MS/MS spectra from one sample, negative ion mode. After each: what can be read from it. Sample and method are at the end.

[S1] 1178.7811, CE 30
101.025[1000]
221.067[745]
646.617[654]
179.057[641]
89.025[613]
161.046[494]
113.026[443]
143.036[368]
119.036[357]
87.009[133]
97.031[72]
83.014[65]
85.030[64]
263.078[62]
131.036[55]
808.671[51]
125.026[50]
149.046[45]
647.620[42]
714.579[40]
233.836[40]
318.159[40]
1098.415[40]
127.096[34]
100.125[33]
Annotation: Tentatively iGb3Cer d18:1/24:1, CCCCCCCCC=CCCCCCCCCCCCCCC(=O)NC(COC1OC(CO)C(OC2OC(CO)C(O)C(OC3OC(CO)C(O)C(O)C3O)C2O)C(O)C1O)C(O)C=CCCCCCCCCCCCCC or a related isomer (C60H111NO18, [M+HCOO]-). (p = 0.52). Eluted at 23.6 min.
Annotated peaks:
- 83.014 C4H3O2-
- 85.030 C4H5O2-
- 87.009 C3H3O3-
- 89.025 C3H5O3-
- 97.031 C5H5O2-
- 101.025 C4H5O3-
- 119.036 C4H7O4-
- 125.026 C6H5O3-
- 131.036 C5H7O4-
- 143.036 C6H7O4-
- 149.046 C5H9O5-
- 161.046 C6H9O5-
- 179.057 C6H11O6-
- 221.067 C8H13O7-
- 263.078 C10H15O8-
- 808.671 C48H90NO8-
Chance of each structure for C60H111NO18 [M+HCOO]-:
- CCCCCCCCC=CCCCCCCCCCCCCCC(=O)NC(COC1OC(CO)C(OC2OC(CO)C(OC3OC(CO)C(O)C(O)C3O)C(O)C2O)C(O)C1O)C(O)C=CCCCCCCCCCCCCC, p=8%
- iGb3Cer d18:1/24:1, CCCCCCCCC=CCCCCCCCCCCCCCC(=O)NC(COC1OC(CO)C(OC2OC(CO)C(O)C(OC3OC(CO)C(O)C(O)C3O)C2O)C(O)C1O)C(O)C=CCCCCCCCCCCCCC, p=5%
- not listed, p=87%

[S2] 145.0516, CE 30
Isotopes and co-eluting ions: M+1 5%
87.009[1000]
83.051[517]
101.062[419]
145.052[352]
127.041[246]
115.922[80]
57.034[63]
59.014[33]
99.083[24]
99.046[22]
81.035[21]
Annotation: Ion formula probably C6H9O4-. (p = 0.90). Eluted at 23.5 min.
Annotated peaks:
- 57.034 C3H5O- loss of C3H4O3
- 83.051 C5H7O- loss of CH2O3
- 87.009 C3H3O3- loss of C3H6O
- 101.062 C5H9O2- loss of CO2
- 127.041 C6H7O3- loss of H2O
- 145.052 C6H9O4- precursor

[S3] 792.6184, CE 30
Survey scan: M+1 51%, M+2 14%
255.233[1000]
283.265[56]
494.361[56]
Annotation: A weak lead: PC O-34:0, C42H86NO7P, [M+HCOO]-. (p = 0.66). Eluted at 23.4 min.
Annotated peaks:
- 255.233 C16H31O2-
- 283.265 C18H35O2-
- 494.361 C25H53NO6P-

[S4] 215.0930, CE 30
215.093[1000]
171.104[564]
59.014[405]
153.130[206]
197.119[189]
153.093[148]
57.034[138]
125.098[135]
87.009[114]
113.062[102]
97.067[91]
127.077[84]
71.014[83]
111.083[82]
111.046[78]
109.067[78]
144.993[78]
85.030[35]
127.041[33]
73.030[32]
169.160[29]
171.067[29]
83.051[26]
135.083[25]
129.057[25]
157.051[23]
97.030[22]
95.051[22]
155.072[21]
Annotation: Ion formula probably C10H15O5-. The call may need more than this one scan. (p = 0.70) The spectrum may be mixed. Eluted at 23.4 min.
Annotated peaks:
- 57.034 C3H5O-
- 59.014 C2H3O2-
- 71.014 C3H3O2-
- 73.030 C3H5O2-
- 83.051 C5H7O-
- 85.030 C4H5O2-
- 87.009 C3H3O3-
- 97.067 C6H9O-
- 109.067 C7H9O-
- 111.046 C6H7O2-
- 111.083 C7H11O-
- 127.041 C6H7O3- loss of C4H8O2
- 127.077 C7H11O2- loss of C3H4O3
- 135.083 C9H11O- loss of CH4O4
- 153.093 C9H13O2- loss of CH2O3
- 157.051 C7H9O4- loss of C3H6O
- 171.067 C8H11O4- loss of C2H4O
- 171.104 C9H15O3- loss of CO2
- 215.093 C10H15O5- precursor

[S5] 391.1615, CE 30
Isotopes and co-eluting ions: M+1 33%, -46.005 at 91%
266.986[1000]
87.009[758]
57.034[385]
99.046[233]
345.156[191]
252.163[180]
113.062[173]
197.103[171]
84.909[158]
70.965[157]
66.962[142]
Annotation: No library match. No formula scored well. Neutral losses: CH2O2 to 345.156. By mass alone: 87.009 C3H3O3-, 57.034 C3H5O-. Eluted at 23.6 min.

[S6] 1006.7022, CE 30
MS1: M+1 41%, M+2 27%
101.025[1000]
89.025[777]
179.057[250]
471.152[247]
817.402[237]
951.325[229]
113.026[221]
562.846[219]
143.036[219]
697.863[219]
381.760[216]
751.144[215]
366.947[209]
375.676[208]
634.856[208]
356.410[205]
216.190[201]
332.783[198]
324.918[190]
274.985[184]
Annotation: Ion formula probably C54H101ClNO13-. This ion alone may not settle the call. Eluted at 23.5 min.

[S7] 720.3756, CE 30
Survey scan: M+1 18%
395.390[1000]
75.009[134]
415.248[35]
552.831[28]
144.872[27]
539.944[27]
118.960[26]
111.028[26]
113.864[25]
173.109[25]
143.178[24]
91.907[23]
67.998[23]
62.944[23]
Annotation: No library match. Tentative formulas, best first: C33H58N3O12S- (score 0.12, explains 57%). By mass alone: 75.009 C2H3O3-. Eluted at 23.5 min.

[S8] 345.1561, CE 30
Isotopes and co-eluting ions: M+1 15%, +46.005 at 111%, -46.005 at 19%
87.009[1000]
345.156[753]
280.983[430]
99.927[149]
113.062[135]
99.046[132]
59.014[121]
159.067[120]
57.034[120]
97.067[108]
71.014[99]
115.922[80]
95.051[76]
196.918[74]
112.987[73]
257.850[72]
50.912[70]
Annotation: Ion formula probably C16H25O8-. The call may need more than this one scan. (p = 0.66). Eluted at 23.3 min.
Annotated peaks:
- 57.034 C3H5O-
- 59.014 C2H3O2-
- 71.014 C3H3O2-
- 87.009 C3H3O3-
- 95.051 C6H7O-
- 97.067 C6H9O-
- 99.046 C5H7O2-
- 159.067 C7H11O4-
- 345.156 C16H25O8- precursor

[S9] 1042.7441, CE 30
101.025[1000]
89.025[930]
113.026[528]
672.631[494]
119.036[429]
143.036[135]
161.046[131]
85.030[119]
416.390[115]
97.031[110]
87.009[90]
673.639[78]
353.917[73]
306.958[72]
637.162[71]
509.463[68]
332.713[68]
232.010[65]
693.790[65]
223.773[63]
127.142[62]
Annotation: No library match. No formula scored well. By mass alone: 89.025 C3H5O3-, 87.009 C3H3O3-, 85.030 C4H5O2-. Eluted at 23.6 min.

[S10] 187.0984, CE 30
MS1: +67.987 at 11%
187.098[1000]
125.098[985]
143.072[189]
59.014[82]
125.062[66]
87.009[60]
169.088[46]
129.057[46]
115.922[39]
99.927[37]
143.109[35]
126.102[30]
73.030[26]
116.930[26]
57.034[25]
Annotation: Ion formula probably C9H15O4-. The call may need more than this one scan. (p = 0.70). Eluted at 23.7 min.
Annotated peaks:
- 59.014 C2H3O2-
- 87.009 C3H3O3-
- 125.062 C7H9O2- loss of C2H6O2
- 125.098 C8H13O- loss of CH2O3
- 129.057 C6H9O3- loss of C3H6O
- 143.072 C7H11O3- loss of C2H4O
- 169.088 C9H13O3- loss of H2O
- 187.098 C9H15O4- precursor

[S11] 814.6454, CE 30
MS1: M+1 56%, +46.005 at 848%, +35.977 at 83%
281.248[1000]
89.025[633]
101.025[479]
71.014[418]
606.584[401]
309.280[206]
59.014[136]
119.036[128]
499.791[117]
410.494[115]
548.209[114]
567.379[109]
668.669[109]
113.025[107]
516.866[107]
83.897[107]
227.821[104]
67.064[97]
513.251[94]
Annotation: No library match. No formula scored well. By mass alone: 89.025 C3H5O3-, 71.014 C3H3O2-, 59.014 C2H3O2-. Eluted at 23.4 min.

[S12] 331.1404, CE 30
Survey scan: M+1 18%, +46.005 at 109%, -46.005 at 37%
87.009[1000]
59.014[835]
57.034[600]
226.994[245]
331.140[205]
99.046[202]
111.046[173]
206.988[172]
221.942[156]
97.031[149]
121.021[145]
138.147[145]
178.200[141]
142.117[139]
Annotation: Ion formula probably C15H23O8-. (p = 0.65). Eluted at 23.4 min.
Annotated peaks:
- 57.034 C3H5O-
- 59.014 C2H3O2-
- 87.009 C3H3O3-
- 97.031 C5H5O2-
- 99.046 C5H7O2-
- 111.046 C6H7O2-
- 331.140 C15H23O8- precursor

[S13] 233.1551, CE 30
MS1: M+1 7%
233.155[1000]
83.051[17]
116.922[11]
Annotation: Ion formula probably C15H21O2-. This scan alone may not settle the call. (p = 0.88). Eluted at 23.6 min.
Annotated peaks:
- 83.051 C5H7O-
- 233.155 C15H21O2- precursor

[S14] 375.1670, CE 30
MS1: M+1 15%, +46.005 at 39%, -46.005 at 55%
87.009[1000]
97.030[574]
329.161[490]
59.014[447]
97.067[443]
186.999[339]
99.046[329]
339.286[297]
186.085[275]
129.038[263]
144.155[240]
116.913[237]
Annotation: Ion formula probably C17H27O9-. (p = 0.74). Eluted at 23.4 min.
Annotated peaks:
- 59.014 C2H3O2-
- 87.009 C3H3O3-
- 97.030 C5H5O2-
- 97.067 C6H9O-
- 99.046 C5H7O2-
- 329.161 C16H25O7- loss of CH2O2

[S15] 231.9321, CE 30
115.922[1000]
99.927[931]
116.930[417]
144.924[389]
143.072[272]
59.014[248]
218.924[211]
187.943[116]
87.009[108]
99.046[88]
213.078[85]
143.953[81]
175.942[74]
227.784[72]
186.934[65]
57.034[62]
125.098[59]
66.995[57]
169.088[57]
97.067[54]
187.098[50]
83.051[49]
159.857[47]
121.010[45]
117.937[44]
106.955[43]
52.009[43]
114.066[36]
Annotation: Reads as inorganic or metal-containing ion. (p = 0.80). Eluted at 23.6 min.

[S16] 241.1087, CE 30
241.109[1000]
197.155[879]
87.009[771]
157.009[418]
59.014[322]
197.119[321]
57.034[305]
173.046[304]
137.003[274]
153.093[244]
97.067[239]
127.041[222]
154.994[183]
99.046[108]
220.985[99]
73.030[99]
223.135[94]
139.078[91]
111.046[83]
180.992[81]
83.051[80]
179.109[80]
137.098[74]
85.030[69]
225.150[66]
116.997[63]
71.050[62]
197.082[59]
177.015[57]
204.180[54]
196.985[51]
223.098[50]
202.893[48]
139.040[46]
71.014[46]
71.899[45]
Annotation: Ion formula probably C12H17O5-. This ion alone may not settle the call. (p = 0.74) The spectrum may be mixed. Eluted at 23.7 min.
Annotated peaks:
- 57.034 C3H5O-
- 59.014 C2H3O2-
- 71.014 C3H3O2-
- 71.050 C4H7O-
- 73.030 C3H5O2-
- 83.051 C5H7O-
- 85.030 C4H5O2-
- 87.009 C3H3O3-
- 97.067 C6H9O-
- 111.046 C6H7O2-
- 127.041 C6H7O3-
- 137.098 C9H13O-
- 139.040 C7H7O3-
- 139.078 C8H11O2-
- 153.093 C9H13O2- loss of C3H4O3
- 173.046 C7H9O5- loss of C5H8
- 197.082 C10H13O4- loss of C2H4O
- 197.119 C11H17O3- loss of CO2
- 223.098 C12H15O4- loss of H2O
- 241.109 C12H17O5- precursor

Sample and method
Species: Homo sapiens
Mass spectrometer: Thermo Q Exactive Orbitrap
Study design: Untargeted lipidomics of MiaPaCa-2 pancreatic cancer cells compared between control and cystine limitation stress adapted (CLSA) cells. The study asks how chronic cystine limitation reprograms lipid metabolism.
Preparation in this study: Cells scraped, lipids extracted with methanol/MTBE/water, upper phase dried; reversed-phase C18 LC on Thermo Q Exactive Orbitrap with positive/negative polarity switching.
Sample: strain: MiaPaCa-2; material: pancreatic cancer cells; extract: methanol/MTBE/water lipid extraction (upper MTBE phase); chromatography: Reversed phase; Cadenza CD-C18 HPLC column (3.0 μm) 2.0 mm i.d. x 150 mm length (Imtakt, CD025)
Study: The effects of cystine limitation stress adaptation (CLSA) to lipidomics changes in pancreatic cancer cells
